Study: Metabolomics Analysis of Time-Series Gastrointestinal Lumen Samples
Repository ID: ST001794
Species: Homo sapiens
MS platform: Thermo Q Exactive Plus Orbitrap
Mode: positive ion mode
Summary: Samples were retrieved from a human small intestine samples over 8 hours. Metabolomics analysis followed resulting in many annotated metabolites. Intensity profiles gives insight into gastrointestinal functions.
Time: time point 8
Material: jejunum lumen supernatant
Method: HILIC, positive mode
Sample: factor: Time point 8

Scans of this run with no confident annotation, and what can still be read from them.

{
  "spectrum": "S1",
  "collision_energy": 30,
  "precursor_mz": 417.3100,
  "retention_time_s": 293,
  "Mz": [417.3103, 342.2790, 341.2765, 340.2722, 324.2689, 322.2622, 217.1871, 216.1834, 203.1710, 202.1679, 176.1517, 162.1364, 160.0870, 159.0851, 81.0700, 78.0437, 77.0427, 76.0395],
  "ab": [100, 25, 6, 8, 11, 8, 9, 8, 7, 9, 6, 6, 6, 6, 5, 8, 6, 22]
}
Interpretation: Small ions: 160.0870 C9H10N3+, 81.0700 C6H9+, 76.0395 C2H6NO2+.

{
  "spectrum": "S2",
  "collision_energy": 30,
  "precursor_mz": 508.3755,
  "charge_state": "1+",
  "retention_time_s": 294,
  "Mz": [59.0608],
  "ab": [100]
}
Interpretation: Ion formula C28H50N3O5+; adduct and structure open. This ion alone may not settle the call. Estimated probability 0.97.
Peak formulas, by exact mass: m/z 59.0608 C2H7N2+

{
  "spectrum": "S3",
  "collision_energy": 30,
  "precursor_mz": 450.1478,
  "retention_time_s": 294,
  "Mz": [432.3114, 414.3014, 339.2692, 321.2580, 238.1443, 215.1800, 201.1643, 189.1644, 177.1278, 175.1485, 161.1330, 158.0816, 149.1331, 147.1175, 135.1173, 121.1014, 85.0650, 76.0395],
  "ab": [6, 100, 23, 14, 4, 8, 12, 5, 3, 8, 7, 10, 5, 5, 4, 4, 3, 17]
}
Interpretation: Small ions: 161.1330 C12H17+, 158.0816 C7H12NO3+, 149.1331 C11H17+, 76.0395 C2H6NO2+. The spectrum may be mixed.

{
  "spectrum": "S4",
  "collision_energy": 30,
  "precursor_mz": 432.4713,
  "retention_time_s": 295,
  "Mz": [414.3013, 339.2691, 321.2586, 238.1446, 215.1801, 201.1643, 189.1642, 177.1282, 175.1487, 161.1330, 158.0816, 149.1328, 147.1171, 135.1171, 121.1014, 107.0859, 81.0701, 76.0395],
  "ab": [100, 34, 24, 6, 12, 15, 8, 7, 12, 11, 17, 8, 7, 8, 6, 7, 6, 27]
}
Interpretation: Small ions: 161.1330 C12H17+, 158.0816 C7H12NO3+, 149.1328 C11H17+, 147.1171 C11H15+, 135.1171 C10H15+, 121.1014 C9H13+, 107.0859 C8H11+, 81.0701 C6H9+, 76.0395 C2H6NO2+. The spectrum may be mixed.

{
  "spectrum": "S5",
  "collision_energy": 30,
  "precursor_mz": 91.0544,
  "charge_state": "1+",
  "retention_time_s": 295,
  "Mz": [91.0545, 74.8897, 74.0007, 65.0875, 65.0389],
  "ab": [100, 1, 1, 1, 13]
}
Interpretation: Ion formula C7H7+; adduct and structure open. A better scan would help confirm this. Estimated probability 0.94.
Peak formulas, by exact mass: m/z 65.0389 C5H5+; m/z 91.0545 C7H7+ precursor

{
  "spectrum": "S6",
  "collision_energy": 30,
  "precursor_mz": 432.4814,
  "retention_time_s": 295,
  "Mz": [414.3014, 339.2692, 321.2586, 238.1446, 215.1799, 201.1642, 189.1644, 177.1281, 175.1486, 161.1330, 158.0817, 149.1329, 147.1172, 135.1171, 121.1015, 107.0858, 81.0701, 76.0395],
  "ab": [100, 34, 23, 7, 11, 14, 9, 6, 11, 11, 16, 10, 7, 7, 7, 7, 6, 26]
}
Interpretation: Small ions: 161.1330 C12H17+, 158.0817 C7H12NO3+, 149.1329 C11H17+, 147.1172 C11H15+, 135.1171 C10H15+, 121.1015 C9H13+, 107.0858 C8H11+, 81.0701 C6H9+, 76.0395 C2H6NO2+. The spectrum may be mixed.

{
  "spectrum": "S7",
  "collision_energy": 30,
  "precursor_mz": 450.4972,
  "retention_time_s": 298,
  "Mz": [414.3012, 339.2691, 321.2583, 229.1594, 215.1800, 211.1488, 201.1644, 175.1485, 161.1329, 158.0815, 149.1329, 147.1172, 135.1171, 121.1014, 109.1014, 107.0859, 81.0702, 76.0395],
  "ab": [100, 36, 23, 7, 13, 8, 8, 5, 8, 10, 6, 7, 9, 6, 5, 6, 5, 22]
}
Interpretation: Small ions: 161.1329 C12H17+, 158.0815 C7H12NO3+, 149.1329 C11H17+, 147.1172 C11H15+, 135.1171 C10H15+, 121.1014 C9H13+, 109.1014 C8H13+, 107.0859 C8H11+, 76.0395 C2H6NO2+. The spectrum may be mixed.

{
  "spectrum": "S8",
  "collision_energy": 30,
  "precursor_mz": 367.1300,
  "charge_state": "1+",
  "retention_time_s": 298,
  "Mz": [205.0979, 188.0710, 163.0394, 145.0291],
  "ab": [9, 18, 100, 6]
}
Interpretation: [M+H]+ of C20H18N2O5, probably N-Caffeoyltryptophan, O=C(C=Cc1ccc(O)c(O)c1)NC(Cc1c[nH]c2ccccc12)C(=O)O. Estimated probability 0.77.
Ranked candidates for C20H18N2O5 [M+H]+: N-Caffeoyltryptophan, O=C(C=Cc1ccc(O)c(O)c1)NC(Cc1c[nH]c2ccccc12)C(=O)O (77%); NC(Cc1c[nH]c2ccccc12)C(=O)OC(=O)C=Cc1ccc(O)c(O)c1 (3%); other (20%)
Peak formulas, by exact mass: m/z 145.0291 C9H5O2+; m/z 163.0394 C9H7O3+ caffeoyl acylium; m/z 188.0710 C11H10NO2+ (*C(Cc1c[nH]c2ccccc12)C(=O)O); m/z 205.0979 C11H13N2O2+ (*NC(Cc1c[nH]c2ccccc12)C(=O)O)
